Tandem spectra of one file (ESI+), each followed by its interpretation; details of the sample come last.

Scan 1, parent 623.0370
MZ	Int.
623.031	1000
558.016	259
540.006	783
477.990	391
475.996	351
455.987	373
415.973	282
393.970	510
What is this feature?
Reads as inorganic or metal-containing ion. This scan alone may not settle the call. (p = 0.78). Retention 2.6 min.

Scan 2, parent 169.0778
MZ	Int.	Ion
169.076	1000	C11H9N2+ (precursor)
142.067	41
115.055	183	C9H7+ (C2H2N2 lost)
Annotation?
Tentatively Norharman, c1ccc2c(c1)[nH]c1cnccc12 (C11H8N2, [M+H]+). Likely class: Indoles and derivatives. (p = 0.63). Retention 3.7 min.
Structure candidates for C11H8N2 [M+H]+, most likely first: Norharman, c1ccc2c(c1)[nH]c1cnccc12 (63%); Carboline, c1ccc2c(c1)[nH]c1ncccc12 (4%); other (33%)

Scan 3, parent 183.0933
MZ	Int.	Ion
183.093	1000	C12H11N2+ (precursor)
168.069	55	C11H8N2+•
142.066	48	C10H8N+ (C2H3N lost)
115.055	226	C9H7+ (C3H4N2 lost)
91.055	87	C7H7+ (C5H4N2 lost)
What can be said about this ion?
[M+H]+ of C12H10N2, probably Harman, Cc1nccc2c1[nH]c1ccccc12. Likely class: Harmala alkaloids. (p = 0.89). Retention 3.9 min.
Structure candidates for C12H10N2 [M+H]+, most likely first: Harman, Cc1nccc2c1[nH]c1ccccc12 (89%); other (11%)

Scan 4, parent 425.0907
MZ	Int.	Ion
425.089	277	C16H23Cl2N2O7+ (precursor)
409.075	63
407.078	190	C16H21Cl2N2O6+ (H2O lost)
383.078	102	C14H21Cl2N2O6+ (C2H2O lost)
314.038	275
313.046	99
312.041	1000	C11H16Cl2NO5+
296.028	82
294.031	214	C11H14Cl2NO4+
276.019	103	C11H12Cl2NO3+
240.043	37
168.066	31
155.035	36
140.004	35
114.056	354	C5H8NO2+
104.027	96	C4H7ClN+
86.061	258	C4H8NO+
Which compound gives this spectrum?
Tentatively CC(=O)NC(C)C(=O)NC1C2C(=C(O)CC(O)C2O)C(=O)OC1(C)C(Cl)Cl (C16H22Cl2N2O7, [M+H]+). (p = 0.57). Retention 4.5 min.
Structure candidates for C16H22Cl2N2O7 [M+H]+, most likely first: CC(=O)NC(C)C(=O)NC1C2C(=C(O)CC(O)C2O)C(=O)OC1(C)C(Cl)Cl (57%); other (43%)

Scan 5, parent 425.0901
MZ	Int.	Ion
425.087	273	C16H23Cl2N2O7+ (precursor)
409.075	70
408.081	35
407.078	187	C16H21Cl2N2O6+ (H2O lost)
383.077	84	C14H21Cl2N2O6+ (C2H2O lost)
314.038	302
313.043	106
312.040	1000	C11H16Cl2NO5+
296.027	100	C14H12Cl2NO2+
295.034	33
294.030	265	C11H14Cl2NO4+
278.017	48
276.020	90	C11H12Cl2NO3+
240.043	39
222.077	38
204.065	34
155.034	43	C7H7O4+
150.056	59	C8H8NO2+
140.004	39
137.024	38
114.056	310	C5H8NO2+
104.027	125	C4H7ClN+
86.061	316	C4H8NO+
Identity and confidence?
Tentatively CC(=O)NC(C)C(=O)NC1C2C(=C(O)CC(O)C2O)C(=O)OC1(C)C(Cl)Cl (C16H22Cl2N2O7, [M+H]+). (p = 0.57). Retention 4.5 min.
Structure candidates for C16H22Cl2N2O7 [M+H]+, most likely first: CC(=O)NC(C)C(=O)NC1C2C(=C(O)CC(O)C2O)C(=O)OC1(C)C(Cl)Cl (57%); other (43%)

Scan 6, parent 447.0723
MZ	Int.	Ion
447.070	1000	C16H22Cl2N2NaO7+ (precursor)
411.092	30	C16H21ClN2NaO7+ (HCl lost)
375.118	47
290.064	27	C12H13NNaO6+
276.064	17
203.081	28
86.062	20
Best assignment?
Composition C16H22Cl2N2NaO7+; not identified further. This ion alone may not settle the call. (p = 0.97). Retention 4.6 min.

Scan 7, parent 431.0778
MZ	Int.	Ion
431.075	1000	C16H22Cl2N2NaO6+ (precursor)
395.098	91	C16H21ClN2NaO6+ (HCl lost)
359.121	110
274.069	47	C12H13NNaO5+
260.071	31
239.056	24
216.123	44	C10H18NO4+
203.080	37	C9H12N2NaO2+
179.033	24	C7H8NaO4+
86.060	53	C4H8NO+
Which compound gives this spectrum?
Ion C16H22Cl2N2NaO6+, likely [M+Na]+ of C16H22Cl2N2O6; structure open. (p = 0.79). Retention 5.2 min.

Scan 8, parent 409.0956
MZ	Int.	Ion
409.094	130	C16H23Cl2N2O6+ (precursor)
391.082	96	C16H21Cl2N2O5+ (H2O lost)
298.043	436
297.048	96
296.045	1000	C11H16Cl2NO4+
280.033	83
278.036	161	C11H14Cl2NO3+
260.024	56	C11H12Cl2NO2+
152.072	143	C8H10NO2+
139.040	130	C7H7O3+
121.029	47	C7H5O2+
114.056	171	C5H8NO2+
110.024	180	C5H4NO2+
104.027	130	C4H7ClN+
86.061	175	C4H8NO+
Annotation?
Ion C16H23Cl2N2O6+, likely [M+H]+ of C16H22Cl2N2O6; structure open. (p = 0.90). Retention 5.2 min.
Structure candidates for C16H22Cl2N2O6 [M+H]+, most likely first: CC(=O)NC(C)C(=O)NC1C2CC(O)CC(O)=C2C(=O)OC1(C)C(Cl)Cl (in silico) (18%); other (82%)

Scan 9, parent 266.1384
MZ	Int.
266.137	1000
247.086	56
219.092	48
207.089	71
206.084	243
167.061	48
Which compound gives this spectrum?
Best ion formula, uncertain: C12H21NNaO4+. This ion alone may not settle the call. Retention 5.3 min.

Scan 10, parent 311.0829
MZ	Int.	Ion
311.081	1000	C12H15N4O4S+ (precursor)
156.077	647	C6H10N3O2+
156.012	188	C6H6NO2S+
154.061	55	C6H8N3O2+
108.045	335	C6H6NO+
92.050	248	C6H6N+
What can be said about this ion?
Likely Sulfadimethoxine, COc1cc(NS(=O)(=O)c2ccc(N)cc2)nc(OC)n1 or a close isomer (C12H14N4O4S, [M+H]+). Likely class: Benzene and substituted derivatives. (p = 0.81). Retention 6.1 min.
Structure candidates for C12H14N4O4S [M+H]+, most likely first: Sulfadimethoxine, COc1cc(NS(=O)(=O)c2ccc(N)cc2)nc(OC)n1 (41%); Sulfadoxine, COc1ncnc(NS(=O)(=O)c2ccc(N)cc2)c1OC (19%); sulphamoprine, COc1cc(OC)nc(NS(=O)(=O)c2ccc(N)cc2)n1 (5%); Nc1ccc(S(=O)(=O)Nc2ccn(CCO)c(=O)n2)cc1 (in silico) (3%); other (32%)

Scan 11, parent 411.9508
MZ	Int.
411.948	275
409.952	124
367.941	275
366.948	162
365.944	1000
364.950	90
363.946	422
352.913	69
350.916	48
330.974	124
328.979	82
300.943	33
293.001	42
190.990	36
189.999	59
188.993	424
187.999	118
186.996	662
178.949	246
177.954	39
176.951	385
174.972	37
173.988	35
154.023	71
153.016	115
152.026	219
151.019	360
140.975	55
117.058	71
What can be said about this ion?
Losses from the precursor: CH2O2 to 365.944, CH4S to 363.946. No formula scored well. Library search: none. Retention 7.1 min.

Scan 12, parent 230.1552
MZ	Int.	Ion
230.154	1000	C15H20NO+ (precursor)
186.092	38	C12H12NO+ (C3H8 lost)
174.088	78
173.084	478	C11H11NO+•
145.087	37
144.081	122	C10H10N+ (C5H10O lost)
130.066	28	C9H8N+
What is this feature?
Tentatively 3-Methyl-2-pentyl-1H-quinolin-4-one, CCCCCc1[nH]c2ccccc2c(=O)c1C (C15H19NO, [M+H]+). Likely class: Quinolines and derivatives. (p = 0.62). Retention 7.7 min.
Structure candidates for C15H19NO [M+H]+, most likely first: 3-Methyl-2-pentyl-1H-quinolin-4-one, CCCCCc1[nH]c2ccccc2c(=O)c1C (62%); 1-Methyl-2-pentyl-4(1H)-quinolinone, CCCCCc1cc(=O)c2ccccc2n1C (4%); 2-methyl-3-pentyl-1H-quinolin-4-one, CCCCCc1c(C)[nH]c2ccccc2c1=O (4%); other (30%)

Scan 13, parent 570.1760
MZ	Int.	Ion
570.173	1000	C23H37N3NaO6S3+ (precursor)
524.185	43	C22H35N3NaO6S2+ (CH2S lost)
508.175	48	C22H35N3NaO3S3+ (CH2O3 lost)
504.214	42	C23H35N3NaO6S+ (H2S2 lost)
303.114	56
267.134	24
Which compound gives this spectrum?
Likely Burkholdac B, CCC(C)C1NC(=O)C2CSSCCC=CC(CC(=O)NC(CCSC)C(=O)N2)OC(=O)CC1O or a close isomer (C23H37N3O6S3, [M+Na]+). This scan alone may not settle the call. (p = 0.76). Retention 8.1 min.
Structure candidates for C23H37N3O6S3 [M+Na]+, most likely first: Burkholdac B, CCC(C)C1NC(=O)C2CSSCCC=CC(CC(=O)NC(CCSC)C(=O)N2)OC(=O)CC1O (21%); CSCCC1NC(=O)CC2C=CCCSSCC(NC1=O)C(=O)NC(CC(C)C)C(O)CC(=O)O2 (8%); other (71%)

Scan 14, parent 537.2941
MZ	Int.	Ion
537.292	1000	C26H41N4O8+ (precursor)
520.286	79
519.282	271	C26H39N4O7+ (H2O lost)
385.224	76
381.143	91	C16H21N4O7+
367.213	22	C20H31O6+
341.110	160	C13H17N4O7+
299.100	125	C11H15N4O6+
273.099	54
247.083	110
235.082	22
220.178	57
219.175	388	C15H23O+
217.071	26
207.052	285	C8H7N4O3+
201.163	29	C15H21+
167.057	43	C6H7N4O2+
165.043	70	C8H7NO3+•
121.066	286	C8H9O+
93.071	22	C7H9+
What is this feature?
Ion C26H41N4O8+, likely [M+H]+ of C26H40N4O8; structure open. (p = 0.72). Retention 9.0 min.

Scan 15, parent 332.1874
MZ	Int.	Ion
332.186	1000	C19H26NO4+ (precursor)
220.134	64	C13H18NO2+
200.072	60	C12H10NO2+
189.077	156
188.072	148	C11H10NO2+
176.071	43	C10H10NO2+
172.077	71	C11H10NO+
144.083	73
136.075	61	C8H10NO+
Which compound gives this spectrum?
Composition C19H26NO4+; not identified further. (p = 0.99). Retention 9.0 min.

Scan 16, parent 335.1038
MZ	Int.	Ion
335.102	416	C19H15N2O4+ (precursor)
305.082	48
274.064	85
174.054	127	C10H8NO2+
163.059	121
162.055	1000	C9H8NO2+
144.044	78	C9H6NO+
What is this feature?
Tentatively O=c1[nH]c2ccccc2c(O)c1Cc1c(O)c2ccccc2[nH]c1=O (C19H14N2O4, [M+H]+). (p = 0.56). Retention 9.2 min.
Structure candidates for C19H14N2O4 [M+H]+, most likely first: O=c1[nH]c2ccccc2c(O)c1Cc1c(O)c2ccccc2[nH]c1=O (56%); other (44%)

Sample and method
Species: Burkholderia
MS platform: impact
Extract: ethyl acetate
Medium: LB
Strain: Burkholderia multivorans CF-1
Time: 48 h
Study: Burkholderia trimethoprim LB
MassIVE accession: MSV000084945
